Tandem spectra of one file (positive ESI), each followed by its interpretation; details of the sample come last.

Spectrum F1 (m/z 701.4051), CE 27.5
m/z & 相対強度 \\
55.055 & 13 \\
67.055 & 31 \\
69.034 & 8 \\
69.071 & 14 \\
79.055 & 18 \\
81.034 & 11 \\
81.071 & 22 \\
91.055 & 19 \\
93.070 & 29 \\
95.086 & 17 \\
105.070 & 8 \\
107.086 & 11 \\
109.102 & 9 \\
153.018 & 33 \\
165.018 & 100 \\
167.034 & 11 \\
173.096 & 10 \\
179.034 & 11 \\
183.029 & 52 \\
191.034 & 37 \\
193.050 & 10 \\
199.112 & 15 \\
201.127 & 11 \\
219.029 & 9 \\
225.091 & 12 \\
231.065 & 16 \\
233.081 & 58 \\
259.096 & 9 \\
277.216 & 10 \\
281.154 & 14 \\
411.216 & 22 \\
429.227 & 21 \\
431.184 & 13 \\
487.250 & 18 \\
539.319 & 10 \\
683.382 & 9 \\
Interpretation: Low-mass fragments fit 109.102 C8H13+, 107.086 C8H11+, 105.070 C8H9+, 95.086 C7H11+, 93.070 C7H9+, 91.055 C7H7+, 81.034 C5H5O+. Formula: undetermined. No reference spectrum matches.

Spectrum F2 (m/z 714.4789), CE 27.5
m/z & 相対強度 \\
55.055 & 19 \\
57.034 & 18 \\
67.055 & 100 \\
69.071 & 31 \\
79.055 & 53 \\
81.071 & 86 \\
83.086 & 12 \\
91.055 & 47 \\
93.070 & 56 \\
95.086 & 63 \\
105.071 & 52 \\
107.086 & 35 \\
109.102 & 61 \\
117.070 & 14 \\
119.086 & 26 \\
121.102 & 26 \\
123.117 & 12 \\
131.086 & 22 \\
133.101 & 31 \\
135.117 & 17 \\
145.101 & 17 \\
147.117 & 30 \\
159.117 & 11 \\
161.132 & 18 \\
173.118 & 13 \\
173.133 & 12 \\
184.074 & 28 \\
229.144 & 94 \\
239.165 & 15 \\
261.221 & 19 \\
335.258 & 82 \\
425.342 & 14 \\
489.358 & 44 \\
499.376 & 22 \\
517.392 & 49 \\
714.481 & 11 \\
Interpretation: Low-mass fragments fit 173.133 C13H17+, 173.118 C9H17O3+, 161.132 C12H17+, 159.117 C12H15+, 147.117 C11H15+, 145.101 C11H13+, 135.117 C10H15+, 133.101 C10H13+, 131.086 C10H11+, 123.117 C9H15+, 121.102 C9H13+, 119.086 C9H11+, 117.070 C9H9+, 109.102 C8H13+, 107.086 C8H11+, 105.071 C8H9+, 95.086 C7H11+, 93.070 C7H9+. Formula: undetermined. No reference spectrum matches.

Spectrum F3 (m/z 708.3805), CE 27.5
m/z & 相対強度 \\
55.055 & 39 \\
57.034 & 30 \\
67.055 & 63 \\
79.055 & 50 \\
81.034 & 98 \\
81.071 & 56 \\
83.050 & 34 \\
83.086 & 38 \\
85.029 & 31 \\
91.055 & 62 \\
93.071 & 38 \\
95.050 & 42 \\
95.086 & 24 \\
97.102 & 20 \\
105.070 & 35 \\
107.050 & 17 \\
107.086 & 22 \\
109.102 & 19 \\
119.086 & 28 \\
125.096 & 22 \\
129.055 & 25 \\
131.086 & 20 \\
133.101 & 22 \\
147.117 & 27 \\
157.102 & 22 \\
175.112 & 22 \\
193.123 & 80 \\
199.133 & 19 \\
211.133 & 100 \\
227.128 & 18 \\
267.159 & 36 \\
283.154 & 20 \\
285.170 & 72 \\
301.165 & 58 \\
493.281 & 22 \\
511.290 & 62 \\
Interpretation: Ion C33H58NO15+, likely [M+NH4]+ of C33H54O15; structure open.
Peak assignments: 511.290 = C27H43O9+ | 301.165 = C15H25O6+ | 285.170 = C15H25O5+ | 283.154 = C15H23O5+ | 267.159 = C15H23O4+ | 227.128 = C12H19O4+ | 211.133 = C12H19O3+ | 199.133 = C11H19O3+ | 193.123 = C12H17O2+ | 175.112 = C12H15O+ | 157.102 = C12H13+ | 147.117 = C11H15+ | 133.101 = C10H13+ | 131.086 = C10H11+ | 129.055 = C6H9O3+ | 125.096 = C8H13O+ | 119.086 = C9H11+ | 109.102 = C8H13+ | 107.086 = C8H11+ | 107.050 = C7H7O+ | 105.070 = C8H9+ | 97.102 = C7H13+ | 95.086 = C7H11+ | 95.050 = C6H7O+ | 93.071 = C7H9+ | 91.055 = C7H7+ | 85.029 = C4H5O2+ | 83.086 = C6H11+ | 83.050 = C5H7O+ | 81.071 = C6H9+ | 81.034 = C5H5O+ | 79.055 = C6H7+ | 67.055 = C5H7+ | 57.034 = C3H5O+ | 55.055 = C4H7+

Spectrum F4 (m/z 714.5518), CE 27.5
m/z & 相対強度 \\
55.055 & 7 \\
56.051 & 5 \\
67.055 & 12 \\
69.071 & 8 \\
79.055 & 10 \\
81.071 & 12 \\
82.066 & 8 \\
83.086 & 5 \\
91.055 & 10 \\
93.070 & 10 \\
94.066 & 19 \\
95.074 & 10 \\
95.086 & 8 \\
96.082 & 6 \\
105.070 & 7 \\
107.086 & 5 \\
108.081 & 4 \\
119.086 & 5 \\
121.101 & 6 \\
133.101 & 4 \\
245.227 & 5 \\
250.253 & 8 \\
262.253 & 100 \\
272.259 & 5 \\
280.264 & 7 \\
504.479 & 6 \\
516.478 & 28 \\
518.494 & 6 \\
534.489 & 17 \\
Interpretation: Tentatively the lipid HexCer 34:2;O3 (C40H75NO9, [M+H]+).
Peak assignments: 534.489 = C34H64NO3+ | 518.494 = C34H64NO2+ | 516.478 = C34H62NO2+ | 504.479 = C33H62NO2+ | 280.264 = C18H34NO+ | 272.259 = C16H34NO2+ | 262.253 = C18H32N+ | 250.253 = C17H32N+ | 245.227 = C18H29+ | 133.101 = C10H13+ | 121.101 = C9H13+ | 119.086 = C9H11+ | 108.081 = C7H10N+ | 107.086 = C8H11+ | 105.070 = C8H9+ | 96.082 = C6H10N+ | 95.086 = C7H11+ | 94.066 = C6H8N+ | 93.070 = C7H9+ | 91.055 = C7H7+ | 83.086 = C6H11+ | 82.066 = C5H8N+ | 81.071 = C6H9+ | 79.055 = C6H7+ | 69.071 = C5H9+ | 67.055 = C5H7+ | 56.051 = C3H6N+ | 55.055 = C4H7+

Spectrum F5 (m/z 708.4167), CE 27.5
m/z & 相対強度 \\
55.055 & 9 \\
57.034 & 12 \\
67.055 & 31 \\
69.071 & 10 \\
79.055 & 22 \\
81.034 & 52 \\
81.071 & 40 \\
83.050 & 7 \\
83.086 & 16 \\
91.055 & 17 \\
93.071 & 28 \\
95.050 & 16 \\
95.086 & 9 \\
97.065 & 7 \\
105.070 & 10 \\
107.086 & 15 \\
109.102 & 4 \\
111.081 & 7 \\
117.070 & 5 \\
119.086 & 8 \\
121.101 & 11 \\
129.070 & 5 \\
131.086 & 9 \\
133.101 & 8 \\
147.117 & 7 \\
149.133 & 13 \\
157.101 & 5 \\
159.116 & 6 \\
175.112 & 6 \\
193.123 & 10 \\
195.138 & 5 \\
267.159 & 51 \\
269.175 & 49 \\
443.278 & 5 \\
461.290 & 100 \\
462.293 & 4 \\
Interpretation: Ion formula probably C34H62NO14+.
Peak assignments: 269.175 = C15H25O4+ | 267.159 = C15H23O4+ | 195.138 = C12H19O2+ | 193.123 = C12H17O2+ | 175.112 = C12H15O+ | 159.116 = C12H15+ | 157.101 = C12H13+ | 149.133 = C11H17+ | 147.117 = C11H15+ | 133.101 = C10H13+ | 131.086 = C10H11+ | 129.070 = C10H9+ | 121.101 = C9H13+ | 119.086 = C9H11+ | 117.070 = C9H9+ | 111.081 = C7H11O+ | 109.102 = C8H13+ | 107.086 = C8H11+ | 105.070 = C8H9+ | 97.065 = C6H9O+ | 95.086 = C7H11+ | 95.050 = C6H7O+ | 93.071 = C7H9+ | 91.055 = C7H7+ | 83.086 = C6H11+ | 83.050 = C5H7O+ | 81.071 = C6H9+ | 81.034 = C5H5O+ | 79.055 = C6H7+ | 69.071 = C5H9+ | 67.055 = C5H7+ | 57.034 = C3H5O+ | 55.055 = C4H7+

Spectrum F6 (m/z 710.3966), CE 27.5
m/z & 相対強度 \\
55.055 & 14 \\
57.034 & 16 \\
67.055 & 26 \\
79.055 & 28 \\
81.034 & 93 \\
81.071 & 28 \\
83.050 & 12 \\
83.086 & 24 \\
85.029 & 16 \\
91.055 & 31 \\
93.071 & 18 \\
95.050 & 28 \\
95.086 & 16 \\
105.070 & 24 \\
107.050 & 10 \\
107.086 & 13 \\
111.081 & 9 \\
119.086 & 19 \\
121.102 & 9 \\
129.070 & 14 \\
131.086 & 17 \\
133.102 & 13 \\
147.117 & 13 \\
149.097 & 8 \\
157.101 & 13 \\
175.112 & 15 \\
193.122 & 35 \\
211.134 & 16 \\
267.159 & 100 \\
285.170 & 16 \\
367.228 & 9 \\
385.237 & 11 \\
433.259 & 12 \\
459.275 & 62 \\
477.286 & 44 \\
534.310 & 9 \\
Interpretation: Low-mass fragments fit 157.101 C12H13+, 149.097 C10H13O+, 147.117 C11H15+, 133.102 C10H13+, 131.086 C10H11+, 129.070 C10H9+, 121.102 C9H13+, 119.086 C9H11+, 111.081 C7H11O+, 107.086 C8H11+, 107.050 C7H7O+, 105.070 C8H9+, 95.086 C7H11+, 93.071 C7H9+, 91.055 C7H7+. Formula: undetermined. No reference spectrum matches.

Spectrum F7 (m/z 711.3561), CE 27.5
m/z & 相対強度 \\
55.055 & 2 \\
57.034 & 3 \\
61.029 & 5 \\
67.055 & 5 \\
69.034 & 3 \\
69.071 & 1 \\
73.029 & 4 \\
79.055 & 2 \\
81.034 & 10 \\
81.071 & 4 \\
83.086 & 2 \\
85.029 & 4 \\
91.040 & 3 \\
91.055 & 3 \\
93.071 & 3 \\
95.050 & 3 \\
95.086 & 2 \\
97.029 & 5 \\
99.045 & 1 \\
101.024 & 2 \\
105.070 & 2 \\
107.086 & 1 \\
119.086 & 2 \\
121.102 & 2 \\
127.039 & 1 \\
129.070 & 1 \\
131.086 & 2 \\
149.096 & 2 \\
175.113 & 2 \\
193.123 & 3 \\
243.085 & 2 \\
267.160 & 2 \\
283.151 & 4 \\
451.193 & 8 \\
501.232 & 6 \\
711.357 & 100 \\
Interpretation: Low-mass fragments fit 149.096 C10H13O+, 131.086 C10H11+, 129.070 C10H9+, 127.039 C6H7O3+, 121.102 C9H13+, 119.086 C9H11+, 105.070 C8H9+, 99.045 C5H7O2+, 95.086 C7H11+, 95.050 C6H7O+, 91.055 C7H7+, 91.040 C3H7O3+. Formula: undetermined. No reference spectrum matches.

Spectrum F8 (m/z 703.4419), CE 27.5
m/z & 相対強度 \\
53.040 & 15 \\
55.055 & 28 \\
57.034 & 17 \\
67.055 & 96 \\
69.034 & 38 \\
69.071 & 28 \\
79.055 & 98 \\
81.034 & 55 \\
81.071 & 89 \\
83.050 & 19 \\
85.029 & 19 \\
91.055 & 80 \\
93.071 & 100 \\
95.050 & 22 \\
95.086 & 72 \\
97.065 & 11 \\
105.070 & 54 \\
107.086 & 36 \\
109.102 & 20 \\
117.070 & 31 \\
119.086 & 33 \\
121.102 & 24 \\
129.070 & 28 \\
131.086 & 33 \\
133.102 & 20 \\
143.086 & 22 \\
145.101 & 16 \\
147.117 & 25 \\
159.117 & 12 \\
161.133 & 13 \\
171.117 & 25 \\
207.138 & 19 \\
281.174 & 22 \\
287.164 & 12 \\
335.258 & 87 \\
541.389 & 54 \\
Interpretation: Precursor loses C6H10O5 to 541.389. Low-mass fragments fit 171.117 C13H15+, 161.133 C12H17+, 159.117 C12H15+, 147.117 C11H15+, 145.101 C11H13+, 143.086 C11H11+, 133.102 C10H13+, 131.086 C10H11+, 129.070 C10H9+, 121.102 C9H13+, 119.086 C9H11+, 117.070 C9H9+, 107.086 C8H11+, 105.070 C8H9+, 97.065 C6H9O+, 95.086 C7H11+, 85.029 C4H5O2+. Formula: undetermined. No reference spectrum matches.

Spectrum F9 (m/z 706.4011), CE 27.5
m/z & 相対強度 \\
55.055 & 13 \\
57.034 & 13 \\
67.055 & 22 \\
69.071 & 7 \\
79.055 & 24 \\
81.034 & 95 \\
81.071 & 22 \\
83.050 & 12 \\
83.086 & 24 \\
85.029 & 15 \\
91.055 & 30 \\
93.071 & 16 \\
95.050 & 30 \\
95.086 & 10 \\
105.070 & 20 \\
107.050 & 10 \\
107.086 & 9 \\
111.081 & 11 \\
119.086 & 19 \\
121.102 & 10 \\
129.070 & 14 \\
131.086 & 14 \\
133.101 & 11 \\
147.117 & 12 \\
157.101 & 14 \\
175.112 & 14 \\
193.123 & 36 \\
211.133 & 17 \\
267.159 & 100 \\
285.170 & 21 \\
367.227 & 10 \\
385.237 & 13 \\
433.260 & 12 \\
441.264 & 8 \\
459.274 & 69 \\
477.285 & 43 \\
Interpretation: Ion C34H60NO14+, likely [M+NH4]+ of C34H56O14; structure open.
Peak assignments: 385.237 = C24H33O4+ | 367.227 = C24H31O3+ | 285.170 = C15H25O5+ | 267.159 = C15H23O4+ | 211.133 = C12H19O3+ | 193.123 = C12H17O2+ | 175.112 = C12H15O+ | 157.101 = C12H13+ | 147.117 = C11H15+ | 133.101 = C10H13+ | 131.086 = C10H11+ | 129.070 = C10H9+ | 121.102 = C9H13+ | 119.086 = C9H11+ | 111.081 = C7H11O+ | 107.086 = C8H11+ | 107.050 = C7H7O+ | 105.070 = C8H9+ | 95.086 = C7H11+ | 95.050 = C6H7O+ | 93.071 = C7H9+ | 91.055 = C7H7+ | 85.029 = C4H5O2+ | 83.086 = C6H11+ | 83.050 = C5H7O+ | 81.071 = C6H9+ | 81.034 = C5H5O+ | 79.055 = C6H7+ | 69.071 = C5H9+ | 67.055 = C5H7+ | 57.034 = C3H5O+ | 55.055 = C4H7+

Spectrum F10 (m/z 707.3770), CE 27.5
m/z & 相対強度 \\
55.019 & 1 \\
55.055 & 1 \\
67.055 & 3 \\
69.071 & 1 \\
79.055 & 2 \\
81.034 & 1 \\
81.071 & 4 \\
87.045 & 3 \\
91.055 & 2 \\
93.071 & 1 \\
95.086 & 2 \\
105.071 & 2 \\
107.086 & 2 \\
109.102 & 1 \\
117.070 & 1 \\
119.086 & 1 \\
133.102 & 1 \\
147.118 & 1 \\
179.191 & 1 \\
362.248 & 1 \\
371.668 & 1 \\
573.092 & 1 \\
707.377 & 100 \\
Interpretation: Low-mass fragments fit 133.102 C10H13+, 119.086 C9H11+, 117.070 C9H9+, 105.071 C8H9+. Formula: undetermined. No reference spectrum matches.

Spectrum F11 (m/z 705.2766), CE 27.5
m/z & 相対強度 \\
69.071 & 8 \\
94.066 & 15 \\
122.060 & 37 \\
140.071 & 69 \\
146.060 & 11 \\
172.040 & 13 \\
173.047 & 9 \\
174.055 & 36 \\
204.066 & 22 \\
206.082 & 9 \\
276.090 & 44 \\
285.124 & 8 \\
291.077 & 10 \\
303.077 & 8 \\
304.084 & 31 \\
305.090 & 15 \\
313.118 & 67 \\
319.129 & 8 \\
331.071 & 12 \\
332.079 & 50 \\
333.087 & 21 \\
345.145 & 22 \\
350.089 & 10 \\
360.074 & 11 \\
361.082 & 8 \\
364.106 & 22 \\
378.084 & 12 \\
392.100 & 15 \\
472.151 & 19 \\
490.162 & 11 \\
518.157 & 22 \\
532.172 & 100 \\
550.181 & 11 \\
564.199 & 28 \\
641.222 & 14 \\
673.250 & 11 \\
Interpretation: Precursor loses CH4O to 673.250. Low-mass fragments fit 146.060 C9H8NO+, 140.071 C7H10NO2+, 122.060 C7H8NO+, 94.066 C6H8N+. Formula: undetermined. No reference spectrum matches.

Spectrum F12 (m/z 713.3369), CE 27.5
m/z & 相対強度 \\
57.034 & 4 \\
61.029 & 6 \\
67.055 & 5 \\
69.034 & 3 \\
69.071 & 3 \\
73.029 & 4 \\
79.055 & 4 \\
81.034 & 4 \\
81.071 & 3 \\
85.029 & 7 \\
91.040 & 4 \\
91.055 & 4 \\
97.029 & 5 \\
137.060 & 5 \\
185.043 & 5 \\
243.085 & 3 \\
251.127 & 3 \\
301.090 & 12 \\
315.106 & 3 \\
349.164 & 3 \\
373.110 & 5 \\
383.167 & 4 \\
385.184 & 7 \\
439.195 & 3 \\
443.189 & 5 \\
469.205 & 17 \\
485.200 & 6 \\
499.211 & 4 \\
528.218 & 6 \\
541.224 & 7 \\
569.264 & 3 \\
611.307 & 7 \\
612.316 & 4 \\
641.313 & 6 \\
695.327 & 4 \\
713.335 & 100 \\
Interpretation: Ion formula probably C33H54NaO15+.
Peak assignments: 713.335 = C33H54NaO15+ precursor | 695.327 = C33H52NaO14+ (H2O lost) | 612.316 = C31H48O12+• | 528.218 = C23H37NaO12+• | 485.200 = C21H34NaO11+ | 469.205 = C21H34NaO10+ | 443.189 = C19H32NaO10+ | 439.195 = C20H32NaO9+ | 385.184 = C17H30NaO8+ | 383.167 = C17H28NaO8+ | 373.110 = C14H22NaO10+ | 349.164 = C17H26NaO6+ | 315.106 = C12H20NaO8+ | 301.090 = C11H18NaO8+ | 251.127 = C12H20NaO4+ | 243.085 = C9H16NaO6+ | 185.043 = C6H10NaO5+ | 137.060 = C8H9O2+ | 97.029 = C5H5O2+ | 91.055 = C7H7+ | 91.040 = C3H7O3+ | 85.029 = C4H5O2+ | 81.071 = C6H9+ | 81.034 = C5H5O+ | 79.055 = C6H7+ | 73.029 = C3H5O2+ | 69.071 = C5H9+ | 69.034 = C4H5O+ | 67.055 = C5H7+ | 61.029 = C2H5O2+ | 57.034 = C3H5O+

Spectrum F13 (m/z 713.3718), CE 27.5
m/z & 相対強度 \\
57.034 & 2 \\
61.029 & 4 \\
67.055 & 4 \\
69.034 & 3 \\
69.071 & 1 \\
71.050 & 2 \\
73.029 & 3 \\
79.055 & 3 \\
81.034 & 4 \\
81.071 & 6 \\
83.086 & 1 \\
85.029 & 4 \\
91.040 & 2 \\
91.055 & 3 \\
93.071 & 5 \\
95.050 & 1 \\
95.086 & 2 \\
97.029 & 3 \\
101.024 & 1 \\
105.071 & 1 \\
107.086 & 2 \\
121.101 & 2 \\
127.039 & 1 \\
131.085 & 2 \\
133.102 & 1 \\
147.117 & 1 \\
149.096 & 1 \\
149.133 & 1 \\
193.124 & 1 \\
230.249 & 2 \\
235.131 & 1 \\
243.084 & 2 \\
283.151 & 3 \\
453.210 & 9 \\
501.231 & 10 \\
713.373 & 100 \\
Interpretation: Ion formula probably C34H58NaO14+.
Peak assignments: 713.373 = C34H58NaO14+ precursor | 501.231 = C22H38NaO11+ | 453.210 = C21H34NaO9+ | 243.084 = C9H16NaO6+ | 235.131 = C12H20NaO3+ | 193.124 = C12H17O2+ | 149.133 = C11H17+ | 149.096 = C10H13O+ | 147.117 = C11H15+ | 133.102 = C10H13+ | 131.085 = C10H11+ | 127.039 = C6H7O3+ | 121.101 = C9H13+ | 107.086 = C8H11+ | 105.071 = C8H9+ | 101.024 = C4H5O3+ | 97.029 = C5H5O2+ | 95.086 = C7H11+ | 95.050 = C6H7O+ | 93.071 = C7H9+ | 91.055 = C7H7+ | 91.040 = C3H7O3+ | 85.029 = C4H5O2+ | 83.086 = C6H11+ | 81.071 = C6H9+ | 81.034 = C5H5O+ | 79.055 = C6H7+ | 73.029 = C3H5O2+ | 71.050 = C4H7O+ | 69.071 = C5H9+ | 69.034 = C4H5O+ | 67.055 = C5H7+ | 61.029 = C2H5O2+ | 57.034 = C3H5O+

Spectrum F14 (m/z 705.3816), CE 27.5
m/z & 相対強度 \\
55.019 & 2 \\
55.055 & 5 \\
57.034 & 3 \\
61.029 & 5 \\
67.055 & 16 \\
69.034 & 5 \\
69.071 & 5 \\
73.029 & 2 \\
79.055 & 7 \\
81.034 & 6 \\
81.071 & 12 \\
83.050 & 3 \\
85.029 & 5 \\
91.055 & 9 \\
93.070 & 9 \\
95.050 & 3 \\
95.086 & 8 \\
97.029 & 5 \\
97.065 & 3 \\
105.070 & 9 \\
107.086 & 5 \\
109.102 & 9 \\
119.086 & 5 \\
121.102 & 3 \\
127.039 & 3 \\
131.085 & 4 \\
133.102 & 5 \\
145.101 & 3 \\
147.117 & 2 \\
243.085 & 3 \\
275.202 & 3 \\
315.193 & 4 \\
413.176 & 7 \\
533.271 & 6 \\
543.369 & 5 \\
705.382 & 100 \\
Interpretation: Low-mass fragments fit 147.117 C11H15+, 145.101 C11H13+, 133.102 C10H13+, 131.085 C10H11+, 127.039 C6H7O3+, 121.102 C9H13+, 119.086 C9H11+, 109.102 C8H13+, 107.086 C8H11+, 105.070 C8H9+, 97.065 C6H9O+, 95.050 C6H7O+, 93.070 C7H9+, 91.055 C7H7+, 85.029 C4H5O2+. Formula: undetermined. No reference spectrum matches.

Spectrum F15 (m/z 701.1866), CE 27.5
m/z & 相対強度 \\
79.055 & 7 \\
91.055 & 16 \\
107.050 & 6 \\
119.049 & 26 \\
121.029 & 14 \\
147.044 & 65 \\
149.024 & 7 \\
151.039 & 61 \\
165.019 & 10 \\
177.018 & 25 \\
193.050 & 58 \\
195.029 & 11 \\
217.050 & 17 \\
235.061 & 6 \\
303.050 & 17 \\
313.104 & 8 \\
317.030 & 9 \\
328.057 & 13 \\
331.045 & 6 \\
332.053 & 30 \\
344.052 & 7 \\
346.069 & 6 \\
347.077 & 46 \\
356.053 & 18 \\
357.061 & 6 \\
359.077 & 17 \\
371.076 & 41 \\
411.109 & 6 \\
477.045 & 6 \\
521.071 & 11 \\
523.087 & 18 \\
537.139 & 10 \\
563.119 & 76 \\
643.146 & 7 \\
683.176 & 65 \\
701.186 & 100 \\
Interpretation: Precursor loses H2O to 683.176. Candidate ion formulas, none certain: C37H33O14+ (97% of fragment height). If right, neutral C37H32O14, [M+H]+. If C37H33O14+: peaks explained: 683.176 C37H31O13+, 643.146 C34H27O13+, 563.119 C29H23O12+, 537.139 C28H25O11+, 523.087 C26H19O12+, 477.045 C24H13O11+, 411.109 C22H19O8+, 371.076 C19H15O8+, 359.077 C18H15O8+, 357.061 C18H13O8+, 347.077 C17H15O8+, 331.045 C16H11O8+, 317.030 C15H9O8+, 303.050 C15H11O7+, 235.061 C12H11O5+, 217.050 C12H9O4+, 195.029 C9H7O5+, 193.050 C10H9O4+, 177.018 C9H5O4+, 165.019 C8H5O4+, 151.039 C8H7O3+, 149.024 C8H5O3+, 147.044 C9H7O2+, 121.029 C7H5O2+, 119.049 C8H7O+, 107.050 C7H7O+, 91.055 C7H7+, 79.055 C6H7+. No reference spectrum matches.

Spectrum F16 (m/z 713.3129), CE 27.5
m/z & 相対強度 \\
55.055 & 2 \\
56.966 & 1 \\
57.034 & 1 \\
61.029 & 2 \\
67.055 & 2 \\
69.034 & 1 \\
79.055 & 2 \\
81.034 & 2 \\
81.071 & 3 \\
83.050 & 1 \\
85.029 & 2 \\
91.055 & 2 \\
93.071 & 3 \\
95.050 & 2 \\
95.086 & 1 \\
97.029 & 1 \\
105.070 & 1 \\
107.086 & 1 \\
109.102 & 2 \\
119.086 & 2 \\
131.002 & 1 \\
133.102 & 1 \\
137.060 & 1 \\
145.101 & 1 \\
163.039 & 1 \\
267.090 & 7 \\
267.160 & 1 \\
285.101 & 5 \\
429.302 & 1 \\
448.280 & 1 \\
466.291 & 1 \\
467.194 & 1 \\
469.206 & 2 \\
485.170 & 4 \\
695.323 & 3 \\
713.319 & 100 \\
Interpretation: Low-mass fragments fit 145.101 C11H13+, 137.060 C8H9O2+, 133.102 C10H13+, 119.086 C9H11+, 109.102 C8H13+, 105.070 C8H9+, 97.029 C5H5O2+, 95.086 C7H11+, 95.050 C6H7O+. Formula: undetermined. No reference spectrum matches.

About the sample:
Source given for the study: Rhynchosia volubilis
Instrument: Q Exactive
Dataset: Reference metabolome of Rhynchosia volubilis, several tissues, redundant spectra removed
